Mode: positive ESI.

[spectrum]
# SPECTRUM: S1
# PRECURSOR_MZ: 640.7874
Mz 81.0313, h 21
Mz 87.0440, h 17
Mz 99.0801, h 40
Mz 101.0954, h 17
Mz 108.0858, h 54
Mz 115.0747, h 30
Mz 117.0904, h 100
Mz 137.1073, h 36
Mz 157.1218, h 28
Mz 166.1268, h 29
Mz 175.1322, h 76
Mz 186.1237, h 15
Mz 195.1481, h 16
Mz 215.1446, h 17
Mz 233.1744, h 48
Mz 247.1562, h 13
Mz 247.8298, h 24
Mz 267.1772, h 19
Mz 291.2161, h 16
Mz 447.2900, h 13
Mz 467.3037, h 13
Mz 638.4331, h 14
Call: Low-mass fragments fit 157.1218 C9H17O2+, 137.1073 C8H13N2+, 117.0904 C6H13O2+, 115.0747 C6H11O2+, 101.0954 C6H13O+, 99.0801 C6H11O+, 87.0440 C4H7O2+. Retention time: 559 s.

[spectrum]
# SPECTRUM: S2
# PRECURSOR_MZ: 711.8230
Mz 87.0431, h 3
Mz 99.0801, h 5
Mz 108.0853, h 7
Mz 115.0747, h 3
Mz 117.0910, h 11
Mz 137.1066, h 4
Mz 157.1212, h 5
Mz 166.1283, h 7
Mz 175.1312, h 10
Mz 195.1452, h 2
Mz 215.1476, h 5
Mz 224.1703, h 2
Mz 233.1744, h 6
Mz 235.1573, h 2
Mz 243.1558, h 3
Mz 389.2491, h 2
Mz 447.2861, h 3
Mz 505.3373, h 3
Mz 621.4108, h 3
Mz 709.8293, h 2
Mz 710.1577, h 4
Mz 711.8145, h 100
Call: Low-mass fragments fit 137.1066 C8H13N2+, 117.0910 C6H13O2+, 115.0747 C6H11O2+, 99.0801 C6H11O+. Retention time: 559 s.

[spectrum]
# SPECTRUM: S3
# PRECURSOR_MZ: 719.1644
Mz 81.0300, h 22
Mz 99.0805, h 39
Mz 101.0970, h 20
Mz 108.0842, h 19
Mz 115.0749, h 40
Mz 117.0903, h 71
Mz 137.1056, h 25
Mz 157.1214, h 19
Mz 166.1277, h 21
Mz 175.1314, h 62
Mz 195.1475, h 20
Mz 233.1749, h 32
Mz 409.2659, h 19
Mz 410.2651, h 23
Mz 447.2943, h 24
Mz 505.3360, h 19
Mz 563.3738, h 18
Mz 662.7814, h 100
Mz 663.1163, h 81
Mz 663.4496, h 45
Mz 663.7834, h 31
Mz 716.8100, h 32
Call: Low-mass fragments fit 157.1214 C9H17O2+, 117.0903 C6H13O2+, 115.0749 C6H11O2+, 99.0805 C6H11O+. Retention time: 559 s.

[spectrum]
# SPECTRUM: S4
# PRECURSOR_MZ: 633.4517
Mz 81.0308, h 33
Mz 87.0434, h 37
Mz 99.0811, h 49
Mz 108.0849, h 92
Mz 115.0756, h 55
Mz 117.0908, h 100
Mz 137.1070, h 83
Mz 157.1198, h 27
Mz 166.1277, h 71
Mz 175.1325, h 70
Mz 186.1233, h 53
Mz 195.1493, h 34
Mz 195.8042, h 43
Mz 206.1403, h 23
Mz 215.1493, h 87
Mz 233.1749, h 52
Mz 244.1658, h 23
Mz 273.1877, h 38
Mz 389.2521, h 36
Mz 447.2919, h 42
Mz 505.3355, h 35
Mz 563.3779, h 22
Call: Low-mass fragments fit 137.1070 C8H13N2+, 117.0908 C6H13O2+, 87.0434 C4H7O2+. Retention time: 560 s.

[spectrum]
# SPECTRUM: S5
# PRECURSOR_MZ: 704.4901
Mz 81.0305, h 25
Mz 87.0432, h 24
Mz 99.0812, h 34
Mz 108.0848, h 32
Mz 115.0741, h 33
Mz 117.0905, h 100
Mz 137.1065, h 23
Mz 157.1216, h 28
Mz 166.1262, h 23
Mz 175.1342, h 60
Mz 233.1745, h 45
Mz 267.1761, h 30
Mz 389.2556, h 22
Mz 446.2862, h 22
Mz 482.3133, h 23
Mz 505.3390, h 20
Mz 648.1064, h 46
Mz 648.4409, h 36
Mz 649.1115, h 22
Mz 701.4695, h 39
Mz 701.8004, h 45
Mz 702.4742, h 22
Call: Low-mass fragments fit 157.1216 C9H17O2+, 137.1065 C8H13N2+, 117.0905 C6H13O2+. Retention time: 561 s.

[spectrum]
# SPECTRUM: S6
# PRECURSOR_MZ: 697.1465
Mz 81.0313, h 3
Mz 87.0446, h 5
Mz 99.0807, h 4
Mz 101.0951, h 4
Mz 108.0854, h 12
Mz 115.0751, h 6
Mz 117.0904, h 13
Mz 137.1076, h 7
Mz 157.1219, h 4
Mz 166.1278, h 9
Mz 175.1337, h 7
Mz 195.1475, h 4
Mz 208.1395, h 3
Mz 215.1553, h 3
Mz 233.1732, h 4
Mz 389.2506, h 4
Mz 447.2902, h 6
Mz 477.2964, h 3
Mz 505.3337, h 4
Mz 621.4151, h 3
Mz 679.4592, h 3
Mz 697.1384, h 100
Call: Low-mass fragments fit 157.1219 C9H17O2+, 117.0904 C6H13O2+, 115.0751 C6H11O2+, 99.0807 C6H11O+. Retention time: 561 s.

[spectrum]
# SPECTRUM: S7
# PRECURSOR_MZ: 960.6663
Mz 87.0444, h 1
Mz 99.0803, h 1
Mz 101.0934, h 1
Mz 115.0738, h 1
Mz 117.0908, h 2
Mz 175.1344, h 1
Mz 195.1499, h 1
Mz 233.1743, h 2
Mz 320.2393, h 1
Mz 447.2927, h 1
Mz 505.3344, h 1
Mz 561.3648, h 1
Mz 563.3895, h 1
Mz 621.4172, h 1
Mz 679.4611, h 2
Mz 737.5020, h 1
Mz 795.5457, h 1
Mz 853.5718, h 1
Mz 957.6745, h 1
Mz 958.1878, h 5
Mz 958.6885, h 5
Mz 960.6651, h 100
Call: Low-mass fragments fit 117.0908 C6H13O2+, 99.0803 C6H11O+. Retention time: 562 s.

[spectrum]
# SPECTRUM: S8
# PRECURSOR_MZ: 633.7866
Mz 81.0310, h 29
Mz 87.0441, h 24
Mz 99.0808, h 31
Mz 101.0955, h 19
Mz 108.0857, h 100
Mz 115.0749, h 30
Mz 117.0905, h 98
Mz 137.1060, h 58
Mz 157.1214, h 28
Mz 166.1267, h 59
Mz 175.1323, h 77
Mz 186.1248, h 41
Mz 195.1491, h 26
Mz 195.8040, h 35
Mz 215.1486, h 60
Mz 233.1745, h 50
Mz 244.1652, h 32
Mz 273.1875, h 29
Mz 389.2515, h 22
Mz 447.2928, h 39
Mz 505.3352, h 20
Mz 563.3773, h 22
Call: Low-mass fragments fit 117.0905 C6H13O2+, 115.0749 C6H11O2+, 101.0955 C6H13O+, 87.0441 C4H7O2+. Retention time: 562 s.

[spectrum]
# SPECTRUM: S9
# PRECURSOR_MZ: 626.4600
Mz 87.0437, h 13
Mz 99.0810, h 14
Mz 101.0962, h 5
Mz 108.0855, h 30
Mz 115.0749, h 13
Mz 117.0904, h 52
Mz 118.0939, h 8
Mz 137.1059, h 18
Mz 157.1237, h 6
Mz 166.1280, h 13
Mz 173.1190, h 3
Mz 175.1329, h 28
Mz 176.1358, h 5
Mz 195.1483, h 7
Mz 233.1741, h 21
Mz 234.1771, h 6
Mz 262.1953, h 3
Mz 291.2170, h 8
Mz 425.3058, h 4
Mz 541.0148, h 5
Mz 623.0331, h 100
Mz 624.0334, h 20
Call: Low-mass fragments fit 117.0904 C6H13O2+, 115.0749 C6H11O2+, 101.0962 C6H13O+, 87.0437 C4H7O2+. Retention time: 562 s.

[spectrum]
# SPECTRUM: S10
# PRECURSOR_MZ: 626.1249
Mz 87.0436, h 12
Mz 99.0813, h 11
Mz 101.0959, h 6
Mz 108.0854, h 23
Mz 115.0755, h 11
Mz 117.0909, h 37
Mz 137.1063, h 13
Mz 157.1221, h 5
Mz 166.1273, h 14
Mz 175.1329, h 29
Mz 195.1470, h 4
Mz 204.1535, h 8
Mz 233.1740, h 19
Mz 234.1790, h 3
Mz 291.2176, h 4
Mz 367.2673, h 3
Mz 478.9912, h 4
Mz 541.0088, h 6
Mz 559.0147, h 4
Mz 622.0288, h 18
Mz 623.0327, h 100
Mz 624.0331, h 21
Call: Low-mass fragments fit 157.1221 C9H17O2+, 117.0909 C6H13O2+, 115.0755 C6H11O2+, 101.0959 C6H13O+, 87.0436 C4H7O2+. Retention time: 563 s.

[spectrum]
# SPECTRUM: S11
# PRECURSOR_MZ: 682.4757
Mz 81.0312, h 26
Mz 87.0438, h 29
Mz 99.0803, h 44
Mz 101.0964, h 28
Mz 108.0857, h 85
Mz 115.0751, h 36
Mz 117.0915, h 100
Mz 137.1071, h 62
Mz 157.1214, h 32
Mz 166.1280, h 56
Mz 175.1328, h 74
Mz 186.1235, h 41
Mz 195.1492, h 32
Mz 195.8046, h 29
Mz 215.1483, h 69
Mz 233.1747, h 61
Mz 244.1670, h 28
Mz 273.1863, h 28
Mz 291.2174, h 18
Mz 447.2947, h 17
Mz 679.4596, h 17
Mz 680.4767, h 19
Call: Low-mass fragments fit 137.1071 C8H13N2+, 115.0751 C6H11O2+, 99.0803 C6H11O+, 87.0438 C4H7O2+. Retention time: 564 s.

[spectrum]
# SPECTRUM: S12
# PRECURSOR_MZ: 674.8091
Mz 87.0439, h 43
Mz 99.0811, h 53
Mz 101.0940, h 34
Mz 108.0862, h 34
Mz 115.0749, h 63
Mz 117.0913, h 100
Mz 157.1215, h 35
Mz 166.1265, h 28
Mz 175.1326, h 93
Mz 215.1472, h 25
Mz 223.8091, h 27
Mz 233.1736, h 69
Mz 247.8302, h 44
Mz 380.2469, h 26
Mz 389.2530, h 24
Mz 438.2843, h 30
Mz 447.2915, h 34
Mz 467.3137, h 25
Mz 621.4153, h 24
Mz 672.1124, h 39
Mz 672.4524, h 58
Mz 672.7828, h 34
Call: Low-mass fragments fit 157.1215 C9H17O2+, 115.0749 C6H11O2+, 87.0439 C4H7O2+. Retention time: 564 s.

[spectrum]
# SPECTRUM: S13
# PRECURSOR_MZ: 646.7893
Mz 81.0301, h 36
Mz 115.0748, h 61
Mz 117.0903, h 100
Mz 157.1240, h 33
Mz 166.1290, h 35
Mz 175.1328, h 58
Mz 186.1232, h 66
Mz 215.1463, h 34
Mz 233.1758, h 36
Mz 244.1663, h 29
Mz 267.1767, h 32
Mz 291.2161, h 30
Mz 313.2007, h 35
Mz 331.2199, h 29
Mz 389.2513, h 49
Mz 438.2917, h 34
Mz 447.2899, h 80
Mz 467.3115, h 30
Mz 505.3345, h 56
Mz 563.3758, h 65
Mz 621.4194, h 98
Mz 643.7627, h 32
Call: Low-mass fragments fit 117.0903 C6H13O2+, 115.0748 C6H11O2+. Retention time: 564 s.

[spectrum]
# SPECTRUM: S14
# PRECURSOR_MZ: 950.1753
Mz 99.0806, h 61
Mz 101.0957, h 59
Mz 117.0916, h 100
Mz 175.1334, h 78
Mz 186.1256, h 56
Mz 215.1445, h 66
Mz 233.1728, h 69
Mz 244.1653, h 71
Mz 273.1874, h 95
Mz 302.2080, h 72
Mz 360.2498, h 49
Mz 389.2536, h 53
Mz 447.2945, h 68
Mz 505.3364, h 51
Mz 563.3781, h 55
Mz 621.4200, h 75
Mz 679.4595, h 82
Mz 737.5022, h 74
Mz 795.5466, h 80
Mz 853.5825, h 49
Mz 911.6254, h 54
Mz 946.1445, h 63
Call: Low-mass fragments fit 101.0957 C6H13O+, 99.0806 C6H11O+. Retention time: 565 s.

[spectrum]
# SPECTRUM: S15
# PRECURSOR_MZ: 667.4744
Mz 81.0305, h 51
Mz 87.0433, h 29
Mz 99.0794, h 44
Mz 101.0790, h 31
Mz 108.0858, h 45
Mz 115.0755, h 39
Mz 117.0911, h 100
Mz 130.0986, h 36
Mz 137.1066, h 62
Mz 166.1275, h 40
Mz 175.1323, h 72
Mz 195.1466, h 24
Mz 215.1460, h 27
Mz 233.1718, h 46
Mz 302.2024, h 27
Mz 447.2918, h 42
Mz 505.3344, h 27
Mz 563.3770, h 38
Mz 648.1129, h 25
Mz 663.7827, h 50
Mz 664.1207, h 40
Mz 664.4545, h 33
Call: Low-mass fragments fit 137.1066 C8H13N2+, 117.0911 C6H13O2+, 115.0755 C6H11O2+. Retention time: 565 s.
